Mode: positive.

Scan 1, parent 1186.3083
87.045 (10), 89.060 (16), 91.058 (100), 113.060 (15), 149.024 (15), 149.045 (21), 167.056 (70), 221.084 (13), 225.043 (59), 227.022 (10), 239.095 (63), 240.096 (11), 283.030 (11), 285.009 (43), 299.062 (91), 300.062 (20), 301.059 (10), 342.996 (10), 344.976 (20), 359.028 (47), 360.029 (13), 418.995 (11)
Reads as siloxane background ion. (p = 0.95). It comes off at 58.9 min.

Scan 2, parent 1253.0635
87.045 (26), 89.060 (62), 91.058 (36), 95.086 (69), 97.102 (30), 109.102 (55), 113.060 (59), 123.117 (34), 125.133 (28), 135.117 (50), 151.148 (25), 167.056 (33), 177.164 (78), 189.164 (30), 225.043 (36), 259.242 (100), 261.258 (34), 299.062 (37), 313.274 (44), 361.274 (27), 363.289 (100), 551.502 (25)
Low-mass fragments fit 125.133 C9H17+, 97.102 C7H13+, 89.060 C4H9O2+, 87.045 C4H7O2+. Possible markers: 89.060 (polyethylene glycol unit). It comes off at 59.0 min.

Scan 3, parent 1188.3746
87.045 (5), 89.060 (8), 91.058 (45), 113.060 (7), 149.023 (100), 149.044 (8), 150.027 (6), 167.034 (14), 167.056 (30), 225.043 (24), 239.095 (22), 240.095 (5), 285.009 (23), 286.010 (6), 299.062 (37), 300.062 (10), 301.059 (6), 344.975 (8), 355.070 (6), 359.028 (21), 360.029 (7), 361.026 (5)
Reads as siloxane background ion. (p = 0.95). It comes off at 58.9 min.

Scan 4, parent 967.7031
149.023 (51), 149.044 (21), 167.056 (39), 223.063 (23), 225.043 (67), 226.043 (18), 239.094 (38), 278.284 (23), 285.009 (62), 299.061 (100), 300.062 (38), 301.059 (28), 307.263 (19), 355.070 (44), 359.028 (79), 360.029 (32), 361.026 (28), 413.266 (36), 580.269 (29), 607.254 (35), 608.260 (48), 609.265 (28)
Reads as siloxane background ion. (p = 0.95). It comes off at 59.0 min.

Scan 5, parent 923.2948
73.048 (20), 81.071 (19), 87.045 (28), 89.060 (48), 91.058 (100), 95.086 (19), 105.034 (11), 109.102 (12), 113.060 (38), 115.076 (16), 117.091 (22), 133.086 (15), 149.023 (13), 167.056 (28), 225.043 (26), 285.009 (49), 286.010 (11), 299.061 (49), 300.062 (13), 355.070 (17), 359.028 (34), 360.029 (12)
Low-mass fragments fit 89.060 C4H9O2+, 87.045 C4H7O2+, 81.071 C6H9+. Possible markers: 89.060 (polyethylene glycol unit). It comes off at 59.1 min.

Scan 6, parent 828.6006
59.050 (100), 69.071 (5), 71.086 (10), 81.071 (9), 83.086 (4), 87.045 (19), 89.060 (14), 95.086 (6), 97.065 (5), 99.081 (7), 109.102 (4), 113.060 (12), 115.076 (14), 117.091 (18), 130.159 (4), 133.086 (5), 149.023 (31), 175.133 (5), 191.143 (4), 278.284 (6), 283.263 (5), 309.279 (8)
Low-mass fragments fit 89.060 C4H9O2+, 87.045 C4H7O2+, 81.071 C6H9+, 71.086 C5H11+, 59.050 C3H7O+. It comes off at 58.9 min.

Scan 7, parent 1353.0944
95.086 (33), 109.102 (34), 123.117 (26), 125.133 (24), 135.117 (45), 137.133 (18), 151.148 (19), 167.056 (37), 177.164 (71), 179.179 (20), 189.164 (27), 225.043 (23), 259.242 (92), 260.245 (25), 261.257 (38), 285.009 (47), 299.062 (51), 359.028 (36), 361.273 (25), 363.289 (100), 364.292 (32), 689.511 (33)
Low-mass fragments fit 125.133 C9H17+. It comes off at 58.9 min.

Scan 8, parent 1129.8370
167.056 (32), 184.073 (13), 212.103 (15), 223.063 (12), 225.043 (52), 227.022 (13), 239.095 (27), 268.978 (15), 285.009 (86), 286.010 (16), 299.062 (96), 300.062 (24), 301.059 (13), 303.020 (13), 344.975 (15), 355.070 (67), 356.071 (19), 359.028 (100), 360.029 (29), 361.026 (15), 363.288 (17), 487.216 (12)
Reads as siloxane background ion. (p = 0.95). It comes off at 59.0 min.

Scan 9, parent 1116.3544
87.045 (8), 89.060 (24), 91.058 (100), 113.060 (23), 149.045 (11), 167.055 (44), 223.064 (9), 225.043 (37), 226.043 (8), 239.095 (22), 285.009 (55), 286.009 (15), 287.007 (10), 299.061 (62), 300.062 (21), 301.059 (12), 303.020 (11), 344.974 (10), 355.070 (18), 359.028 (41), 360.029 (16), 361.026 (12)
Reads as siloxane background ion. (p = 0.95). It comes off at 58.8 min.

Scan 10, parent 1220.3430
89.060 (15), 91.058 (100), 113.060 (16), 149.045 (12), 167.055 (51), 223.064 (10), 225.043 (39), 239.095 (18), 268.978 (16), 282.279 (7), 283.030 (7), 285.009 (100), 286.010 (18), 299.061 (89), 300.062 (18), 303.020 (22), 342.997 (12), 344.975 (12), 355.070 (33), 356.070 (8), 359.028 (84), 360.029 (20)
Reads as siloxane background ion. (p = 0.95). It comes off at 59.1 min.

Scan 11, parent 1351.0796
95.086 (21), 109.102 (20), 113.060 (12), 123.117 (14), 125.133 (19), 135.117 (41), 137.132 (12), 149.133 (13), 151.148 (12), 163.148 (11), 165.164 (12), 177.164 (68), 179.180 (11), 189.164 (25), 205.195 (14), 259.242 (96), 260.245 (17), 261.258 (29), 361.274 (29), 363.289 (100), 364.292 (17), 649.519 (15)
Low-mass fragments fit 125.133 C9H17+. It comes off at 58.8 min.

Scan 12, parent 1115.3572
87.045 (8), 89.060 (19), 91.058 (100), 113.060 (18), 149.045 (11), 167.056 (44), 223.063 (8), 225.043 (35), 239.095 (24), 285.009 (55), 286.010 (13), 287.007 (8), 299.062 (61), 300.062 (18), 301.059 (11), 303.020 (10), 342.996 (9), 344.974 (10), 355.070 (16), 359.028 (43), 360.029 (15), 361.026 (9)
Reads as siloxane background ion. (p = 0.95). It comes off at 59.0 min.

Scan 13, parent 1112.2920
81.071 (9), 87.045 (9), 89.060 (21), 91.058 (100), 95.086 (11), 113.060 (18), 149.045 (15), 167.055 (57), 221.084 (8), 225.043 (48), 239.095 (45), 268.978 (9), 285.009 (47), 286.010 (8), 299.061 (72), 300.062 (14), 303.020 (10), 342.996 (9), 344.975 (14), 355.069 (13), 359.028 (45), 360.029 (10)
Reads as siloxane background ion. (p = 0.95). It comes off at 59.0 min.

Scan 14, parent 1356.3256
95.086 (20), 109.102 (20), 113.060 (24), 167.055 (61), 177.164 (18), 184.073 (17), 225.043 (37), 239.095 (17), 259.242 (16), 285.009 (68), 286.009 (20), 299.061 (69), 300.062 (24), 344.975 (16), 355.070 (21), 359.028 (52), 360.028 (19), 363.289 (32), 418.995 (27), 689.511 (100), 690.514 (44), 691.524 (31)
No confident match or formula. It comes off at 59.1 min.

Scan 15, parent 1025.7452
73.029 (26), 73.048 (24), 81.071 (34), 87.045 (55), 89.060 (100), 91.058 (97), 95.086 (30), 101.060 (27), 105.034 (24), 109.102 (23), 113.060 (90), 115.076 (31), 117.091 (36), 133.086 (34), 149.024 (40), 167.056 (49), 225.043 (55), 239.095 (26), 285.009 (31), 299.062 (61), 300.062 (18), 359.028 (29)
Low-mass fragments fit 89.060 C4H9O2+, 87.045 C4H7O2+, 81.071 C6H9+, 73.029 C3H5O2+. Possible markers: 89.060 (polyethylene glycol unit). It comes off at 58.9 min.

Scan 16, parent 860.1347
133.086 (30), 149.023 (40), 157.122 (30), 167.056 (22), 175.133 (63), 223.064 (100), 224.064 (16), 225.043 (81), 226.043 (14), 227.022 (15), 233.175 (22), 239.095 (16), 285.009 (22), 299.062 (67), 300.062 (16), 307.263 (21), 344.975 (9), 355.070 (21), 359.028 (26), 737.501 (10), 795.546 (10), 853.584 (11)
Reads as siloxane background ion. (p = 0.95). It comes off at 58.9 min.

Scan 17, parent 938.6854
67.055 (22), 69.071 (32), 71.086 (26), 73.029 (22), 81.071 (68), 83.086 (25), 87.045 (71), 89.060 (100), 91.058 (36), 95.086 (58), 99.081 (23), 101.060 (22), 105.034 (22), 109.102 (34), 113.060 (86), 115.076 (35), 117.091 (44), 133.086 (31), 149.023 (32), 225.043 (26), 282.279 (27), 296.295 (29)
Low-mass fragments fit 89.060 C4H9O2+, 87.045 C4H7O2+, 83.086 C6H11+, 81.071 C6H9+, 73.029 C3H5O2+, 71.086 C5H11+, 69.071 C5H9+, 67.055 C5H7+. Possible markers: 89.060 (polyethylene glycol unit). It comes off at 58.8 min.

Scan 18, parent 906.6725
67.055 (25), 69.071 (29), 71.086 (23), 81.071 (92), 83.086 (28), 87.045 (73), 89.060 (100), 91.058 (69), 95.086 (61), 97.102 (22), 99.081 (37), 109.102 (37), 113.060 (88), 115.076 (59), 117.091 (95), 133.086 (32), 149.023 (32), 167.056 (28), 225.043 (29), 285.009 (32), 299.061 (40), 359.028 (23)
Low-mass fragments fit 97.102 C7H13+, 89.060 C4H9O2+, 87.045 C4H7O2+, 83.086 C6H11+, 81.071 C6H9+, 71.086 C5H11+, 69.071 C5H9+, 67.055 C5H7+. Possible markers: 89.060 (polyethylene glycol unit). It comes off at 59.0 min.

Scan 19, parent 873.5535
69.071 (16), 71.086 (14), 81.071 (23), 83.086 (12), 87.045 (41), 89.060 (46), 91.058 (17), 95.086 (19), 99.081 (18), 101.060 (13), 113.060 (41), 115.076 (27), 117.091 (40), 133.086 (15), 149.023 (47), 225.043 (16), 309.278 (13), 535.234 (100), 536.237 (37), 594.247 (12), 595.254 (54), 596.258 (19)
Tentative composition C54H73N4O6+. (p = 0.57). It comes off at 59.0 min.
Candidates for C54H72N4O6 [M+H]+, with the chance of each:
38% CCC1=C(C)c2cc3[nH]c(cc4nc(c5c6[nH]c(cc1n2)c(C)c6C(=O)C5C(=O)OC)C(CCC(=O)OCC=C(C)CCCC(C)CCCC(C)CCCC(C)C)C4C)c(C)c3C=O
62% none of these
Peak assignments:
595.254: C34H35N4O6+
535.234: C32H31N4O4+
309.278: C20H37O2+
117.091: C6H13O2+
115.076: C6H11O2+
113.060: C6H9O2+
101.060: C5H9O2+
99.081: C6H11O+
95.086: C7H11+
87.045: C4H7O2+
83.086: C6H11+
81.071: C6H9+
71.086: C5H11+
69.071: C5H9+

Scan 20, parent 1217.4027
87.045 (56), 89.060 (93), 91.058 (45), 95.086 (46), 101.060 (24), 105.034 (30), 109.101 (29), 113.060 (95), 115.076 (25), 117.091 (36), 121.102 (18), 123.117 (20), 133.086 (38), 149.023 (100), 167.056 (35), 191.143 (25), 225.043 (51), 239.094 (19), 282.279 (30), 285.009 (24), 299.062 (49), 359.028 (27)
Low-mass fragments fit 89.060 C4H9O2+, 87.045 C4H7O2+. Possible markers: 89.060 (polyethylene glycol unit). It comes off at 59.1 min.

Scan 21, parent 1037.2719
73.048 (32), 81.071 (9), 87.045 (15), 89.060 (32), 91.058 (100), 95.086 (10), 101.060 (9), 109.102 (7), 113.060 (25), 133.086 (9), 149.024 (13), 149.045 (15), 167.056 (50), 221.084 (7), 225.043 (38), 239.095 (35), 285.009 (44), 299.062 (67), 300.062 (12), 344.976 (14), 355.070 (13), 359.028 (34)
Reads as siloxane background ion. (p = 0.95). It comes off at 59.0 min.

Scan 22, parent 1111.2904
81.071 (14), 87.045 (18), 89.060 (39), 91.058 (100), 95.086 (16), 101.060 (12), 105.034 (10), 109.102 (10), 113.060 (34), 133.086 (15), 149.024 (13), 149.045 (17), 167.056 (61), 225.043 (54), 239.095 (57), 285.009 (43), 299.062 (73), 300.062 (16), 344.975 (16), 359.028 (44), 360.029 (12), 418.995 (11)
Reads as siloxane background ion. (p = 0.95). It comes off at 58.8 min.

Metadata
Organism: Theonella swinhoei
MS platform: Q Exactive
Run details: strain: yellow chemotype
Title: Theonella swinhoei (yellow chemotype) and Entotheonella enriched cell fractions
